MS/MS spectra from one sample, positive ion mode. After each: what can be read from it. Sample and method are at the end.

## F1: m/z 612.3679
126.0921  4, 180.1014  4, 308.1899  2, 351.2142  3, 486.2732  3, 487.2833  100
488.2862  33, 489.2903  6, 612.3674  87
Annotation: Formula candidates: C32H55NO8P+ 0.14. Retention 4.6 min.

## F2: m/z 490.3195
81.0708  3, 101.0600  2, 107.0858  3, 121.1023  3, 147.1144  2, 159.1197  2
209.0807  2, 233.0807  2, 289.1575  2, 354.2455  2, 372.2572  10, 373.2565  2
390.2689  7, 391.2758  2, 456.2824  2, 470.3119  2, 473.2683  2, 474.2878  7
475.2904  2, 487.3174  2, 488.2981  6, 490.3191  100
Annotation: Tentative composition C28H44NO6+. This scan alone may not settle the call. Retention 4.6 min.

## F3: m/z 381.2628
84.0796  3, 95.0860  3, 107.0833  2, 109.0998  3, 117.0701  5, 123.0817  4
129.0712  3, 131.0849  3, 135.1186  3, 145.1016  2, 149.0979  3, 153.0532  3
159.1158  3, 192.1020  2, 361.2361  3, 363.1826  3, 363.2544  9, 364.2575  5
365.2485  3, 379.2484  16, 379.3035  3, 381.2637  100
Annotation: Losses from the precursor: H2O to 363.2544. By mass alone: 145.1016 C11H13+, 123.0817 C8H11O+, 117.0701 C9H9+, 95.0860 C7H11+, 84.0796 C5H10N+. Retention 4.8 min.

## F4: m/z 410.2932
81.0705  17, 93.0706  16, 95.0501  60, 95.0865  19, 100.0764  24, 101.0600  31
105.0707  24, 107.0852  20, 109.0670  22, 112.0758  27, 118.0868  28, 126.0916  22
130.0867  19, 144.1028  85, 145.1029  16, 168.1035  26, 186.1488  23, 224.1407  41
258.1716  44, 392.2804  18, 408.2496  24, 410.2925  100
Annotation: Losses from the precursor: H2O to 392.2804. Tentative composition C23H40NO5+. This scan alone may not settle the call. (p = 0.84). Retention 4.9 min.

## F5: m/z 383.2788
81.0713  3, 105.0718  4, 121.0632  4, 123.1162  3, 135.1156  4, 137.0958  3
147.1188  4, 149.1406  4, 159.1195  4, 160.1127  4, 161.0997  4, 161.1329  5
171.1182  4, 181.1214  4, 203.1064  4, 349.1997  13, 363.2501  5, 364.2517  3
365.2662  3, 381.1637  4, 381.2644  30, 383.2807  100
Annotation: Losses from the precursor: H2O to 365.2662. Fragments: 171.1182 C13H15+, 161.1329 C12H17+. Tentative composition C22H39O5+. Retention 5.0 min.

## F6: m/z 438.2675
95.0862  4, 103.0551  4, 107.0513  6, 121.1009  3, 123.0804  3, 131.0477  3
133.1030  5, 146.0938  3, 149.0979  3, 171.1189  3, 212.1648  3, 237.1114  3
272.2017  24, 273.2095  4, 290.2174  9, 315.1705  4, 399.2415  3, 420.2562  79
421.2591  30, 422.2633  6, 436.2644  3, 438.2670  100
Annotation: Losses from the precursor: H2O to 420.2562. C27H36NO4+; most likely C27H35NO4 as [M+H]+. No structure assigned. (p = 0.71). Retention 5.0 min.

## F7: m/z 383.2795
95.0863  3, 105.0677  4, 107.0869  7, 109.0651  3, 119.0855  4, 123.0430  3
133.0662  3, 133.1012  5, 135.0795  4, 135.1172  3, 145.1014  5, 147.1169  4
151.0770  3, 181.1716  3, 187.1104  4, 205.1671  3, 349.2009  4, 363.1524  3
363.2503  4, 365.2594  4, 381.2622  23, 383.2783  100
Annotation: Tentative composition C22H39O5+. Retention 5.0 min.

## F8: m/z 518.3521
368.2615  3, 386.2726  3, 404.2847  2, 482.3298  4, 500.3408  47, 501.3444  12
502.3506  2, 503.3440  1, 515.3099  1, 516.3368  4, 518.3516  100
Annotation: Losses from the precursor: H2O to 500.3408. Tentative composition C30H48NO6+. (p = 0.51). Retention 5.2 min.

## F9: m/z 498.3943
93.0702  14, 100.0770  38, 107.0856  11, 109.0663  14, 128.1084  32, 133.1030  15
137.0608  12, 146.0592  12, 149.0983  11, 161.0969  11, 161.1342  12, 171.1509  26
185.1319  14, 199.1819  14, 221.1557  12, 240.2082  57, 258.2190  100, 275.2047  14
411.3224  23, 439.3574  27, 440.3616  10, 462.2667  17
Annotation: C32H52NO3+; most likely C32H51NO3 as [M+H]+. No structure assigned. (p = 0.72). Retention 5.2 min.
Ranked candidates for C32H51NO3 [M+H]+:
- C=C(C)C1CCC2(COC(C)=O)CCC3(C)C(CCC4C5(C)CCC(=NO)C(C)(C)C5CCC43C)C12 43%
- C=C(C)C1CCC2(C=NO)CCC3(C)C(CCC4C5(C)CCC(OC(C)=O)C(C)(C)C5CCC43C)C12 11%
- something else 46%

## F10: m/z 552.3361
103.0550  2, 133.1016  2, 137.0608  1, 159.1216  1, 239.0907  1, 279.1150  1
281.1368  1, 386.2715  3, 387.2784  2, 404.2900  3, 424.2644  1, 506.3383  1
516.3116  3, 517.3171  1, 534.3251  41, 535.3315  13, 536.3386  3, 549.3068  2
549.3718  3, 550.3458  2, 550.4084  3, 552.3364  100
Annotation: Losses from the precursor: H2O to 534.3251. Tentative composition C33H46NO6+. This scan alone may not settle the call. (p = 0.79). Retention 5.2 min.

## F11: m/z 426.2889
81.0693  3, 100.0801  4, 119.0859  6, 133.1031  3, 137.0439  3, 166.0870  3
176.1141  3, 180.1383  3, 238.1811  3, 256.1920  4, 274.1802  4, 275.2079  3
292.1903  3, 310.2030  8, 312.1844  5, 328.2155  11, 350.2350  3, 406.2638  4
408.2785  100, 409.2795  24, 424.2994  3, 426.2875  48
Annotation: Losses from the precursor: H2O to 408.2785. The ion is C23H40NO6+. This scan alone may not settle the call. Retention 5.2 min.

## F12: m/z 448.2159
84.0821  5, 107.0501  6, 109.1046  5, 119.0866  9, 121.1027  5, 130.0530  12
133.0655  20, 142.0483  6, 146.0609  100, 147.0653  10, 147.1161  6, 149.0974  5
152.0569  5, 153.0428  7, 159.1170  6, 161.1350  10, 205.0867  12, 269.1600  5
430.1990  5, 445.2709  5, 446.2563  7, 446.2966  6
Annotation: Tentative composition C27H30NO5+. This scan alone may not settle the call. (p = 0.57). Retention 5.4 min.

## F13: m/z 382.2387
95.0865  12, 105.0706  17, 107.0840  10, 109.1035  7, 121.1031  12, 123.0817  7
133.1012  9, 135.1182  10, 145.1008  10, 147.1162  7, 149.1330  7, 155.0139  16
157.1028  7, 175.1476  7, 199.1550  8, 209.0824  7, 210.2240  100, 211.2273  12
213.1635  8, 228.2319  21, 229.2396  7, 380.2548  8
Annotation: By mass alone: 149.1330 C11H17+, 133.1012 C10H13+, 123.0817 C8H11O+, 105.0706 C8H9+, 95.0865 C7H11+. Retention 5.5 min.

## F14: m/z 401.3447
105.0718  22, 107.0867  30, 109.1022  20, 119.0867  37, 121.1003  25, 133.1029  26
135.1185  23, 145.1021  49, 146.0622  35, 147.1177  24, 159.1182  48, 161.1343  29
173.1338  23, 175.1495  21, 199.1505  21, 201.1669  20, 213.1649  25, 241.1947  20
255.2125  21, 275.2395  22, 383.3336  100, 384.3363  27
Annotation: Losses from the precursor: H2O to 383.3336. Peaks explained: 383.3336 C27H43O+, 145.1021 C11H13+, 119.0867 C9H11+. [M+H-2H2O]+ of C27H48O4; probably 5beta-cholestane-3alpha,7alpha,12alpha,26-tetrol, CC(CO)CCCC(C)C1CCC2C3C(O)CC4CC(O)CCC4(C)C3CC(O)C12C or a near isomer. (p = 0.76). Retention 5.5 min.
Ranked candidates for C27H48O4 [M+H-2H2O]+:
- 5beta-cholestane-3alpha,7alpha,12alpha,26-tetrol, CC(CO)CCCC(C)C1CCC2C3C(O)CC4CC(O)CCC4(C)C3CC(O)C12C 17%
- something else 83%

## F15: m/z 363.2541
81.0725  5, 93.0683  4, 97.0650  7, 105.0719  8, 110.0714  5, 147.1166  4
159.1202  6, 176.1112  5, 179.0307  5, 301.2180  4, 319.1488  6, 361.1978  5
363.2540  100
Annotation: Tentative composition C22H35O4+. This scan alone may not settle the call. Retention 5.7 min.

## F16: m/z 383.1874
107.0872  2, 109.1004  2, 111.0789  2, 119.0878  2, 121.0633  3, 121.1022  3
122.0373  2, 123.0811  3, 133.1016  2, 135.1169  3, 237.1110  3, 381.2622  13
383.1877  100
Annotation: By mass alone: 135.1169 C10H15+, 133.1016 C10H13+, 121.1022 C9H13+. Retention 6.1 min.

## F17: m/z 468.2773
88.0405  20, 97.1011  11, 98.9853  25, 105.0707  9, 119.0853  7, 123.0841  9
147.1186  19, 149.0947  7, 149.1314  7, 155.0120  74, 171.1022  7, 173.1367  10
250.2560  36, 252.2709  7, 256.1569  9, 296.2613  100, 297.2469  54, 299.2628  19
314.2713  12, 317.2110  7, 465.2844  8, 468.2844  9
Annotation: Tentative composition C25H42NO5S+. (p = 0.55). Retention 6.2 min.

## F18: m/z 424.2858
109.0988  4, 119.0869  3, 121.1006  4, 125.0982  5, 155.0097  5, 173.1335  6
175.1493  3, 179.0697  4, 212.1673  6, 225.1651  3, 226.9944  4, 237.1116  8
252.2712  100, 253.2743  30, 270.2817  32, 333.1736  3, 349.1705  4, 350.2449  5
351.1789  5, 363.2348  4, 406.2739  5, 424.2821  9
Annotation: Tentative composition C20H43NO6P+. This scan alone may not settle the call. Some main peaks are unassigned, so the spectrum may be mixed. Retention 6.3 min.

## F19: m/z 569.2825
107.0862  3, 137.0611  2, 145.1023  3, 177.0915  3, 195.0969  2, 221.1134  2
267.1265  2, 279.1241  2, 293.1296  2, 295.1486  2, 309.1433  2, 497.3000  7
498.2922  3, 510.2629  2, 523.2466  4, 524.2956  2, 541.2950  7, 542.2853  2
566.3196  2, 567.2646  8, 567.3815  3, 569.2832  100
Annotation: By mass alone: 145.1023 C11H13+, 107.0862 C8H11+. Retention 6.3 min.

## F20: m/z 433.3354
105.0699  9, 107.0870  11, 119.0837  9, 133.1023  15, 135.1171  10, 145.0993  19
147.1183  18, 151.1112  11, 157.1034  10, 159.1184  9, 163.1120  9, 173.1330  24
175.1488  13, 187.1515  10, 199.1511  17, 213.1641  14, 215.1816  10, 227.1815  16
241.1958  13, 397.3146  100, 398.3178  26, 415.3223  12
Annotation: Losses from the precursor: H2O to 415.3223, 2 H2O to 397.3146. By mass alone: 173.1330 C13H17+, 135.1171 C10H15+, 133.1023 C10H13+, 105.0699 C8H9+. Formula candidates: C24H49O4S+ 0.29. Retention 6.6 min.

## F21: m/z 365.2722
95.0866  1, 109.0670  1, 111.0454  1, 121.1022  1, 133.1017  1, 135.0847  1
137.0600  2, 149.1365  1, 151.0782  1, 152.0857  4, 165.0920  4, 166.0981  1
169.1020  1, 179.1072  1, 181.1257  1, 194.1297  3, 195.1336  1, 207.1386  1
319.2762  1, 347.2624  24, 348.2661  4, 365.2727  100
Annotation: Losses from the precursor: H2O to 347.2624. Formula candidates: C19H41O4S+ 0.15. Retention 6.7 min.

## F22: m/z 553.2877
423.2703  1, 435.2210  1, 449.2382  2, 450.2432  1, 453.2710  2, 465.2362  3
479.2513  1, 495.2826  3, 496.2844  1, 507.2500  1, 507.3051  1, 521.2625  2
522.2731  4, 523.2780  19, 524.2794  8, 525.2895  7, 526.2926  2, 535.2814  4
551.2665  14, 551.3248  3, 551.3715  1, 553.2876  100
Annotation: Losses from the precursor: CO to 525.2895, CH2O to 523.2780, CH4O to 521.2625. Formula candidates: C25H45O13+ 0.17. Retention 6.9 min.

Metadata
Sample origin: Ceratotherium simum simum
Acquired on: maXis
Preparation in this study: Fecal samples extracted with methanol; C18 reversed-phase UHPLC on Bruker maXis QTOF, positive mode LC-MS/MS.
Extract: methanol
Method: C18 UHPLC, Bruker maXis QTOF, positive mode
Material: feces
Data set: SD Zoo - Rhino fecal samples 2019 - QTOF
